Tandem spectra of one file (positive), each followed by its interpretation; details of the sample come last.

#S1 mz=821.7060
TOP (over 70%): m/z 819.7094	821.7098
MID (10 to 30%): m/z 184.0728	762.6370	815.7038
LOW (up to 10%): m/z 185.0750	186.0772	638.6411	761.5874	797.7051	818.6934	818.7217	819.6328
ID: Ion formula probably C46H98N2O7P+. A better scan would help confirm this. It comes off at 498 s.

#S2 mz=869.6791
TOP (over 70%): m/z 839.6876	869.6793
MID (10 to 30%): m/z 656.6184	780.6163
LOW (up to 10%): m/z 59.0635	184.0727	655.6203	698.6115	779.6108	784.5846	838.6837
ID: Ion formula probably C49H94N2O8P+. A better scan would help confirm this. It comes off at 497 s.

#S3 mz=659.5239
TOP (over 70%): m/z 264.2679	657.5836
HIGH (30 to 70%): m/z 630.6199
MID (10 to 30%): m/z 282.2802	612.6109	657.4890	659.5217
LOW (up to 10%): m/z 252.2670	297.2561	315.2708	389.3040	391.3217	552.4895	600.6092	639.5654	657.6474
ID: Ion formula probably C39H72NaO6+. A better scan would help confirm this. Some main peaks are unassigned, so the spectrum may be mixed. It comes off at 506 s.

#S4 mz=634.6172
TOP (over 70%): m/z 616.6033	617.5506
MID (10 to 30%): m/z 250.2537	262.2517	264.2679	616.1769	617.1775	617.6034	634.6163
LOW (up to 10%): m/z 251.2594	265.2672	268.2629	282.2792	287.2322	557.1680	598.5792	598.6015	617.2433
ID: Ion formula C41H80NO3+; adduct and structure open. A better scan would help confirm this. It comes off at 495 s.

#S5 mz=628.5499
TOP (over 70%): m/z 579.5347
HIGH (30 to 70%): m/z 313.2739 [C19H37O3+]	341.3054 [C21H41O3+]	355.2845 [C21H39O4+]	628.5488 [C37H74NO6+ precursor]
MID (10 to 30%): m/z 383.3166 [C23H43O4+]	523.4720 [C33H63O4+]	551.5040 [C35H67O4+ loss of C2H7NO2]	614.5696
LOW (up to 10%): m/z 239.2369	597.5422
ID: Ion formula C37H74NO6+; adduct and structure open. Class: Glycerolipids. It comes off at 501 s.

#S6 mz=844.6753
TOP (over 70%): m/z 844.6797 [C48H95NO8P+ precursor]
HIGH (30 to 70%): m/z 706.6828
MID (10 to 30%): m/z 184.0723 [C5H15NO4P+]
LOW (up to 10%): m/z 195.0353	630.6196 [C42H80NO2+]	706.5995	786.6049
ID: C48H95NO8P+; most likely C48H94NO8P as [M+H]+. No structure assigned. It comes off at 507 s.

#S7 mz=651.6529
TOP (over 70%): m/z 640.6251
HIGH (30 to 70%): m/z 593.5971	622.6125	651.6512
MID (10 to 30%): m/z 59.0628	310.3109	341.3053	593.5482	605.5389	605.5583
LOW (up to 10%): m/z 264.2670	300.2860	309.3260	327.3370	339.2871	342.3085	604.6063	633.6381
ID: Reads as inorganic or metal-containing ion. It comes off at 493 s.

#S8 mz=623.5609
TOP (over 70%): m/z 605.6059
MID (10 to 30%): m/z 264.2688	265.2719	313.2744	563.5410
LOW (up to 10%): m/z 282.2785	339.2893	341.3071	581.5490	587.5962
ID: Ion formula probably C39H75O5+. Some main peaks are unassigned, so the spectrum may be mixed. It comes off at 506 s.

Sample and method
Organism or sample type: Rattus norvegicus
Preparation in this study: Lipid extraction from supraspinatus muscle.
Time: 30 days after surgery
Setting: right shoulder
Material: supraspinatus muscle
Health: rotator cuff tear
Data set: Metabolomics Workbench ST000666 - GNPS - Rat Rotator Cuff Lipidomics
MassIVE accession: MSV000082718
